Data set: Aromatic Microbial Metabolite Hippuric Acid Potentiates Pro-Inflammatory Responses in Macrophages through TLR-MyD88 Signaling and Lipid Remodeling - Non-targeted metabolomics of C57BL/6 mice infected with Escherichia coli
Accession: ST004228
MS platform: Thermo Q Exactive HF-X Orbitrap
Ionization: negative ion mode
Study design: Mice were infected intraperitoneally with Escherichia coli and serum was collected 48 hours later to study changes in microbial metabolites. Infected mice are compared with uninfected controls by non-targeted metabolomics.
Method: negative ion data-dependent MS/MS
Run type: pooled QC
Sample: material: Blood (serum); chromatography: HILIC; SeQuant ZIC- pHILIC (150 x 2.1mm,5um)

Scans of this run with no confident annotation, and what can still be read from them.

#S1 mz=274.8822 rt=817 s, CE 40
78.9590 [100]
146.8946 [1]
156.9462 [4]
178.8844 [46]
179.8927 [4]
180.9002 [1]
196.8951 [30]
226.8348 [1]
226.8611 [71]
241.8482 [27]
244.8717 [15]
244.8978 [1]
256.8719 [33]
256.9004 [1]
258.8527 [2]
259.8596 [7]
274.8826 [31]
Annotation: Reads as inorganic or metal-containing ion. (p = 0.80)

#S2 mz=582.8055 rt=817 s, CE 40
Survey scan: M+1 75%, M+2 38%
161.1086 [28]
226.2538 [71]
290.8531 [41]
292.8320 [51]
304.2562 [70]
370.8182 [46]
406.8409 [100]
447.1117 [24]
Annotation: Reads as inorganic or metal-containing ion. (p = 0.80)

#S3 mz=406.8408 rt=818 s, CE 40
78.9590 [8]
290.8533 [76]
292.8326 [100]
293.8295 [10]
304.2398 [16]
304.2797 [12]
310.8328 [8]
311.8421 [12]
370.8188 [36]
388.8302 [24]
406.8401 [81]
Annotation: Reads as inorganic or metal-containing ion. (p = 0.80)

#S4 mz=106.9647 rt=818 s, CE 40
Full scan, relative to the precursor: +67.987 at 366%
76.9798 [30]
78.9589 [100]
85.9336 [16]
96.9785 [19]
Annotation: Reads as inorganic or metal-containing ion. (p = 0.65)

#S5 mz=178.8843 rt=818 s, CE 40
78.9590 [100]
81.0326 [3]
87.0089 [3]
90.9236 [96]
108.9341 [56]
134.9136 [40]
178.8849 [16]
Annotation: Reads as inorganic or metal-containing ion. (p = 0.80) The spectrum may be mixed.

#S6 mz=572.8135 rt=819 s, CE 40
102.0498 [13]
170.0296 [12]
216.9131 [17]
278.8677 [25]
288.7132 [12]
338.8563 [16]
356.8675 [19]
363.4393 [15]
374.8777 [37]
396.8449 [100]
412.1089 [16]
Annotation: Reads as inorganic or metal-containing ion. (p = 0.80)

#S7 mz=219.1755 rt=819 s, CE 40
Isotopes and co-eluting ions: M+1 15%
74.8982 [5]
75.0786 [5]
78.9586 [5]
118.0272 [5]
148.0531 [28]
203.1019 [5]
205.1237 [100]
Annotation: Best ion formula, uncertain: C15H23O-. Some main peaks are unassigned, so the spectrum may be mixed.

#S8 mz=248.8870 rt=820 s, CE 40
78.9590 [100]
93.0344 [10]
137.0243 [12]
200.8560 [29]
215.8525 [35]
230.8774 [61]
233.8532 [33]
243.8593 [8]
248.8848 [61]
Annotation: Reads as inorganic or metal-containing ion. (p = 0.80)

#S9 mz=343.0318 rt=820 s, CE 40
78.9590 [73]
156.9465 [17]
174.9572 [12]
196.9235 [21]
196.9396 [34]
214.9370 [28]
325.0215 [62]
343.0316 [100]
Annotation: Reads as inorganic or metal-containing ion. (p = 0.80)

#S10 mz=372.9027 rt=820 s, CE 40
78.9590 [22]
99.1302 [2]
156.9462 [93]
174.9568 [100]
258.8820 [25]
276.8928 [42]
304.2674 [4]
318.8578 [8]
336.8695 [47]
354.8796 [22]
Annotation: Reads as inorganic or metal-containing ion. (p = 0.80)

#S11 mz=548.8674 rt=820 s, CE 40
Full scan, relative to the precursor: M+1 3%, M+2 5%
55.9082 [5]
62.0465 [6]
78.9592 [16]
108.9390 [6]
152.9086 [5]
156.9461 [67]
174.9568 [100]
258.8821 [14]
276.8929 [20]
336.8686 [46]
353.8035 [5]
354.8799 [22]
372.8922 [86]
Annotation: Reads as inorganic or metal-containing ion. (p = 0.80)

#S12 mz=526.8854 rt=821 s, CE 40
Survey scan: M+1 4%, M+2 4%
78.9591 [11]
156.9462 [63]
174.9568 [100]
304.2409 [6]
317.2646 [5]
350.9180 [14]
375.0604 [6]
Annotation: Reads as inorganic or metal-containing ion. (p = 0.80)

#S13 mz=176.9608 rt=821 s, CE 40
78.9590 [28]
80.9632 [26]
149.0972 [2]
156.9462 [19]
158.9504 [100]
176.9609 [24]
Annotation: Reads as inorganic or metal-containing ion. (p = 0.80)

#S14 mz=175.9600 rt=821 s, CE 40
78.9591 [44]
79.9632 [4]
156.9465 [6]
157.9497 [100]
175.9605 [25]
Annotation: Mass differences fit H2O to 157.9497. Best ion formula, uncertain: CH5O6P2-. What was isolated is the M+1 isotope of that ion.

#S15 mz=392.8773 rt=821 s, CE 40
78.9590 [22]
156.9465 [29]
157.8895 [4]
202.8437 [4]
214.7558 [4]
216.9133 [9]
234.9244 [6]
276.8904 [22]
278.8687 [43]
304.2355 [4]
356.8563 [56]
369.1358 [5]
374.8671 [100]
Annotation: Reads as inorganic or metal-containing ion. (p = 0.80)
